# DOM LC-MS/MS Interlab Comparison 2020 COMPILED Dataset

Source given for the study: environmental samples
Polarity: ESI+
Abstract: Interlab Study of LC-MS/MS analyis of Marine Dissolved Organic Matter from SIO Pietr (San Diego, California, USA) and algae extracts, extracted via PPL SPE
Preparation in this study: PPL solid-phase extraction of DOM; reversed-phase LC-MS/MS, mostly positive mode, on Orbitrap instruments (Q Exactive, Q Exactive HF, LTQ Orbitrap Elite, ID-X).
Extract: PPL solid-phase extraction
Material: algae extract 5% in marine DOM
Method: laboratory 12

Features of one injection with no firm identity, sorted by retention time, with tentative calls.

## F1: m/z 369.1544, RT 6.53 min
strong (>30%): 190.1597 231.1022 291.1237 245.1182 [C15H17O3+] 273.1130 203.1072 [C13H15O2+] 189.0918 [C12H13O2+] 351.1430 201.1127 [C10H17O4+] 161.0966 [C11H13O+] 119.0863 [C9H11+] 109.0656 [C7H9O+] 173.0969 [C12H13O+] 217.0867 [C13H13O3+] 59.0503 [C3H7O+] 319.1187 217.1233 [C14H17O2+] 107.0863 [C8H11+] 213.0922 83.0502 [C5H7O+] 135.0810 145.1017
Identity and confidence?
Ion C18H25O8+, likely [M+H]+ of C18H24O8; structure open.

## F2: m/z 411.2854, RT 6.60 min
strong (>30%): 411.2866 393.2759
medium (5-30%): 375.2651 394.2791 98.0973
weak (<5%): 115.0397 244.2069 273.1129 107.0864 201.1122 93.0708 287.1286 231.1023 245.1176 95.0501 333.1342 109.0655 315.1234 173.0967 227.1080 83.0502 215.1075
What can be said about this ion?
Best ion formula, uncertain: C22H39N2O5+.

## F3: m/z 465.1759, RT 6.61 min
strong (>30%): 143.0345 [C6H7O4+] 223.0637 161.0451 [C6H9O5+] 87.0087 [C3H3O3+] 57.0347 [C3H5O+] 447.2870 109.0657 [C7H9O+] 75.0452 [C3H7O2+] 83.0502 [C5H7O+]
medium (5-30%): 95.0501 [C6H7O+] 135.0812 107.0864 [C8H11+] 327.1237 205.0540 387.1419 105.0707 [C8H9+] 81.0710 [C6H9+] 123.0811 119.0862 [C9H11+] 97.0657 [C6H9O+] 253.1239 [C17H17O2+] 93.0709 [C7H9+]
Annotation?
Ion C23H29O10+, likely [M+H]+ of C23H28O10; structure open. A better scan would help confirm this.

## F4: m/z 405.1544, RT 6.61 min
strong (>30%): 405.1573 [precursor] 107.0864 [C8H11+] 109.0657 [C7H9O+] 387.1886 119.0862 [C9H11+] 93.0708 [C7H9+] 345.1358 [C19H21O6+ (loss of C2H4O2)] 253.1245 [C17H17O2+] 327.1599 133.1018 239.1082 [C16H15O2+] 299.1292 [C18H19O4+] 327.1238 145.1017 157.1017 [C12H13+] 83.0502 [C5H7O+] 313.1450 [C19H21O4+ (loss of C2H4O4)] 211.1132 [C15H15O+] 81.0709 [C6H9+] 135.0811 267.1387 341.1758
Annotation?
Best ion formula, uncertain: C21H25O8+.

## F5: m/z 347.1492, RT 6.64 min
strong (>30%): 158.1182 347.1528 [precursor] 241.1234 [C16H17O2+] 301.1454 [C18H21O4+ (loss of CH2O2)] 176.1289 227.1077 [C15H15O2+] 119.0862 [C9H11+] 329.1408 [C19H21O5+ (loss of H2O)] 287.1311 157.1015 [C12H13+] 171.1172 [C13H15+] 269.1189 [C17H17O3+ (loss of C2H6O3)] 159.1174 [C12H15+] 199.1125 [C14H15O+] 107.0864 [C8H11+] 145.1018 213.1280 [C15H17O+] 185.0969 [C13H13O+] 329.1771 109.0657 [C7H9O+] 301.1816 81.0709 [C6H9+]
What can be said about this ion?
Ion C19H23O6+, likely [M+H]+ of C19H22O6; structure open.

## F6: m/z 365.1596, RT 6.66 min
strong (>30%): 287.1290 [C17H19O4+ (loss of C2H6O3)] 259.1339 [C16H19O3+] 347.1505 [C19H23O6+ (loss of H2O)] 241.1233 [C16H17O2+] 227.1071 199.1126 [C14H15O+] 305.1402 [C17H21O5+ (loss of C2H4O2)] 301.1445 319.1554 [C18H23O5+ (loss of CH2O2)] 245.1176 365.1594 [precursor] 171.1174 [C13H15+] 173.0966 [C12H13O+] 157.1018 [C12H13+] 213.1279 [C15H17O+] 189.0916 [C12H13O2+] 187.1123 [C13H15O+] 107.0863 [C8H11+] 159.0811 [C11H11O+] 159.1173 [C12H15+] 119.0862 [C9H11+] 217.1227
Annotation?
Ion C19H25O7+, likely [M+H]+ of C19H24O7; structure open.

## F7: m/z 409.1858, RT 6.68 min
strong (>30%): 331.1551 313.1446 391.1814 243.1022 257.1179 215.1076 [C14H15O2+] 310.2388 109.0656 [C7H9O+] 119.0863 [C9H11+] 229.1229 83.0502 [C5H7O+] 173.0967 [C12H13O+] 285.1498 [C18H21O3+] 107.0863 [C8H11+] 271.1338 [C17H19O3+] 105.0707 [C8H9+] 271.0978 157.1017 [C12H13+] 159.0811 [C11H11O+] 93.0708 [C7H9+] 185.0968 [C13H13O+] 123.0811
What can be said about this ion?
Ion C21H29O8+, likely [M+H]+ of C21H28O8; structure open.

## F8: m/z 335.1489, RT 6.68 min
strong (>30%): 335.1509 [precursor] 289.1444 229.1228 317.1398 [C18H21O5+ (loss of H2O)] 215.1073 [C14H15O2+] 271.1338 257.1184 [C16H17O3+ (loss of C2H6O3)] 187.1124 [C13H15O+] 243.1389 [C16H19O2+ (loss of C2H4O4)] 275.1296 [C16H19O4+ (loss of C2H4O2)] 173.0967 [C12H13O+] 303.8988 159.1174 [C12H15+] 317.1763 201.1281 [C14H17O+] 201.0916 [C13H13O2+] 145.1016 157.1017 [C12H13+] 211.1128 [C15H15O+] 119.0862 [C9H11+] 107.0864 [C8H11+] 243.1029 [C15H15O3+ (loss of C3H8O3)]
What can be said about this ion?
Ion formula C18H23O6+; adduct and structure open.

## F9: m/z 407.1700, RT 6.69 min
strong (>30%): 310.2386 407.1749 [precursor] 389.1598 283.1339 [C18H19O3+] 227.1076 [C15H15O2+] 241.1234 [C16H17O2+] 301.1447 [C18H21O4+] 329.1400 [C19H21O5+ (loss of C2H6O3)] 109.0657 [C7H9O+] 269.1183 [C17H17O3+] 95.0501 [C6H7O+] 93.0708 [C7H9+] 375.1176 105.0707 [C8H9+] 133.1018 83.0502 [C5H7O+] 255.1387 107.0864 [C8H11+] 157.1017 [C12H13+] 199.1124 [C14H15O+] 145.1017 119.0862 [C9H11+]
Which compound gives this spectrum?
Ion C21H27O8+, likely [M+H]+ of C21H26O8; structure open.

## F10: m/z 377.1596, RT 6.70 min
strong (>30%): 377.1618 [precursor] 299.1273 359.1484 271.1324 331.1530 253.1237 [C17H17O2+] 317.1384 239.1080 [C16H15O2+] 345.1389 257.1169 157.1017 [C12H13+] 211.1129 [C15H15O+] 173.0965 [C12H13O+] 313.1428 225.1283 [C16H17O+] 215.1076 [C14H15O2+] 107.0863 [C8H11+] 109.0658 [C7H9O+] 133.1017 119.0862 [C9H11+] 83.0502 [C5H7O+] 243.1383
Which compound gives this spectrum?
Ion formula C20H25O7+; adduct and structure open.

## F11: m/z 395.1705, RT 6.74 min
strong (>30%): 271.1337 317.1395 377.1610 [C20H25O7+ (loss of H2O)] 257.1182 [C16H17O3+] 229.1227 299.1285 215.1074 [C14H15O2+] 109.0656 [C7H9O+] 331.1551 395.1707 [precursor] 107.0864 [C8H11+] 119.0863 [C9H11+] 289.1445 [C17H21O4+] 211.1131 [C15H15O+] 243.1385 157.1017 [C12H13+] 201.0917 [C13H13O2+] 345.1343 161.0966 [C11H13O+] 173.0965 [C12H13O+] 189.0919 [C12H13O2+] 303.1244 [C17H19O5+ (loss of C3H8O3)]
Identity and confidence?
Ion C20H27O8+, likely [M+H]+ of C20H26O8; structure open.

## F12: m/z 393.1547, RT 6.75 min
strong (>30%): 315.1246 [C18H19O5+ (loss of C2H6O3)] 393.1570 [precursor] 227.1076 [C15H15O2+] 241.1228 287.1298 [C17H19O4+] 269.1188 [C17H17O3+] 255.1396 [C17H19O2+] 199.1125 [C14H15O+] 333.1360 [C18H21O6+ (loss of C2H4O2)] 315.1613 [C19H23O4+ (loss of CH2O4)] 255.1031 [C16H15O3+] 157.1017 [C12H13+] 375.1840 375.1448 109.0655 [C7H9O+] 215.1076 [C14H15O2+] 301.1453 [C18H21O4+ (loss of C2H4O4)] 119.0862 [C9H11+] 329.1771 269.1552 [C18H21O2+] 171.1173 [C13H15+] 273.1142 [C16H17O4+]
Annotation?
Ion C20H25O8+, likely [M+H]+ of C20H24O8; structure open.

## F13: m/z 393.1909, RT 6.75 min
strong (>30%): 315.1236 287.1290 [C17H19O4+] 375.1445 227.1074 [C15H15O2+] 199.1125 [C14H15O+] 273.1133 [C16H17O4+] 269.1184 241.1239 [C16H17O2+] 255.1027 333.1354 [C18H21O6+ (loss of C3H8O)] 213.0920 [C14H13O2+] 157.1016 [C12H13+] 171.1174 [C13H15+] 83.0502 [C5H7O+] 107.0863 [C8H11+] 301.1446 [C18H21O4+ (loss of C3H8O3)] 109.0657 [C7H9O+] 229.1231 [C15H17O2+] 375.1830 [C21H27O6+ (loss of H2O)] 119.0863 [C9H11+] 329.1394 361.1301
What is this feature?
Ion C21H29O7+, likely [M+H]+ of C21H28O7; structure open.

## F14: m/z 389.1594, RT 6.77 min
strong (>30%): 389.1634 [precursor] 107.0863 [C8H11+] 93.0709 [C7H9+] 119.0862 [C9H11+] 283.1348 [C18H19O3+] 329.1422 83.0502 [C5H7O+] 81.0709 [C6H9+] 121.0656 [C8H9O+] 109.0657 [C7H9O+] 123.0812 287.1381 343.1549 95.0501 [C6H7O+] 255.1394 [C17H19O2+] 157.1020 [C12H13+] 371.1472 105.0707 [C8H9+] 189.0917 [C12H13O2+] 173.0967 [C12H13O+] 311.1284 145.1017
Which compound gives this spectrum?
Ion C21H25O7+, likely [M+H]+ of C21H24O7; structure open.

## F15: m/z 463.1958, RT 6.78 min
strong (>30%): 109.0656 [C7H9O+] 83.0502 [C5H7O+] 107.0864 [C8H11+] 123.0811 93.0708 [C7H9+] 95.0501 [C6H7O+] 119.0862 [C9H11+] 135.0809 81.0709 [C6H9+] 121.0653 [C8H9O+] 105.0707 [C8H9+] 133.1020 97.0658 [C6H9O+] 121.1018 145.1017 163.0762 [C10H11O2+] 167.0717 [C9H11O3+] 95.0866 [C7H11+] 201.0919 [C13H13O2+] 173.0965 [C12H13O+] 157.1015 [C12H13+] 147.0812 [C10H11O+]
What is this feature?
Ion C24H31O9+, likely [M+H]+ of C24H30O9; structure open.

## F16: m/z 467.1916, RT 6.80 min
strong (>30%): 81.0345 [C5H5O+] 218.9578 141.0552 [C7H9O3+]
medium (5-30%): 140.0394 139.0311 153.0553 [C8H9O3+] 95.0501 [C6H7O+] 109.0656 [C7H9O+] 105.0707 [C8H9+] 99.0450 [C5H7O2+] 83.0502 [C5H7O+] 121.0655 [C8H9O+] 111.0449 [C6H7O2+] 107.0863 [C8H11+] 135.0811 123.0811 93.0708 [C7H9+] 283.1340 [C18H19O3+] 91.0222 371.1495 269.1185 [C17H17O3+] 97.0657 [C6H9O+]
Identity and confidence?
Ion C23H31O10+, likely [M+H]+ of C23H30O10; structure open.

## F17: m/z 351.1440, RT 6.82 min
strong (>30%): 245.0928 319.1268 273.1150 [C16H17O4+ (loss of C2H6O3)] 245.1184 [C15H17O3+] 231.1022 [C14H15O3+]
medium (5-30%): 291.1282 203.1073 [C13H15O2+] 305.1395 287.1023 333.1346 [C18H21O6+ (loss of H2O)] 145.1018 217.1234 [C14H17O2+] 157.1018 [C12H13+] 185.0969 [C13H13O+] 213.0919 [C14H13O2+] 187.1122 [C13H15O+] 333.1714 171.1174 [C13H15+] 173.0966 [C12H13O+] 227.1075 [C15H15O2+] 189.0915 [C12H13O2+] 259.1342 [C16H19O3+ (loss of C2H4O4)]
Which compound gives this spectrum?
Ion C18H23O7+, likely [M+H]+ of C18H22O7; structure open.

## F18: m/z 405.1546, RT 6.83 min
strong (>30%): 109.0656 [C7H9O+] 119.0862 [C9H11+] 405.1564 [precursor] 107.0864 [C8H11+] 83.0502 [C5H7O+] 299.1287 157.1019 [C12H13+] 161.0967 [C11H13O+] 387.1861 95.0500 [C6H7O+] 327.1244 [C19H19O5+ (loss of C2H6O3)] 123.0811 105.0706 [C8H9+] 345.1350 [C19H21O6+ (loss of C2H4O2)] 239.1093 [C16H15O2+] 135.0811 211.1130 [C15H15O+] 159.0810 [C11H11O+] 225.1286 [C16H17O+] 173.0966 [C12H13O+] 95.0865 [C7H11+] 327.1602
Annotation?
Best ion formula, uncertain: C21H25O8+.

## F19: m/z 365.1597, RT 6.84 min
strong (>30%): 365.1614 [precursor] 287.1291 [C17H19O4+ (loss of C2H6O3)] 347.1503 [C19H23O6+ (loss of H2O)] 259.1339 [C16H19O3+] 245.1177 241.1228 227.1075 [C15H15O2+] 301.1444 199.1125 [C14H15O+] 319.1557 [C18H23O5+ (loss of CH2O2)] 157.1018 [C12H13+] 305.1400 [C17H21O5+ (loss of C2H4O2)] 269.1182 [C17H17O3+ (loss of C2H8O4)] 173.0968 [C12H13O+] 203.1072 [C13H15O2+] 217.1230 [C14H17O2+] 215.1075 [C14H15O2+] 107.0864 [C8H11+] 109.0656 [C7H9O+] 171.1174 [C13H15+] 213.1281 [C15H17O+] 273.1134 [C16H17O4+ (loss of C3H8O3)]
Best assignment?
Ion C19H25O7+, likely [M+H]+ of C19H24O7; structure open.

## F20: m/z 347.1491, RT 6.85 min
strong (>30%): 347.1528 [precursor] 241.1236 [C16H17O2+] 329.1406 [C19H21O5+ (loss of H2O)] 329.1772 301.1456 [C18H21O4+ (loss of CH2O2)] 287.1312 199.1126 [C14H15O+] 227.1073 [C15H15O2+] 157.1017 [C12H13+] 255.1385 269.1193 [C17H17O3+ (loss of C2H6O3)] 93.0708 [C7H9+] 171.1174 [C13H15+] 301.1821 213.1285 [C15H17O+] 83.0501 [C5H7O+] 213.0929 [C14H13O2+] 109.0656 [C7H9O+] 283.1349 [C18H19O3+ (loss of CH2O2 + H2O)] 119.0862 [C9H11+] 159.1175 [C12H15+] 107.0863 [C8H11+]
Annotation?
Ion C19H23O6+, likely [M+H]+ of C19H22O6; structure open.

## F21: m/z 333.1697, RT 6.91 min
strong (>30%): 301.1190 333.1718 [precursor]
medium (5-30%): 315.1596 287.1648 273.1199 171.1173 [C13H15+] 227.1077 [C15H15O2+] 157.1019 [C12H13+] 287.1287 269.1542 213.1279 199.1125 [C14H15O+] 213.0921 [C14H13O2+] 145.1017 255.1407 [C17H19O2+ (loss of C2H6O3)] 119.0863 [C9H11+] 107.0863 [C8H11+] 273.1504 [C17H21O3+ (loss of C2H4O2)] 227.1438 [C16H19O+] 185.0969 [C13H13O+] 216.1018 106.0872
What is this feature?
Ion formula C19H25O5+; adduct and structure open.

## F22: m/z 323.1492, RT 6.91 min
strong (>30%): 323.1528 [precursor] 305.1406 [C17H21O5+ (loss of H2O)] 203.1073 [C13H15O2+] 217.1232 [C14H17O2+] 245.1179 277.1455 [C16H21O4+ (loss of CH2O2)] 119.0862 [C9H11+] 259.1343 [C16H19O3+ (loss of CH2O2 + H2O)] 109.0657 [C7H9O+] 263.1299 [C15H19O4+ (loss of C2H4O2)] 189.0919 [C12H13O2+] 292.1209 69.0710 [C5H9+] 157.1018 [C12H13+] 199.1125 [C14H15O+] 175.1126 [C12H15O+] 231.1020 231.1384 161.0969 [C11H13O+] 133.1019 217.0876 [C13H13O3+] 171.1174 [C13H15+]
Which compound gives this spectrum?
Ion C17H23O6+, likely [M+H]+ of C17H22O6; structure open.
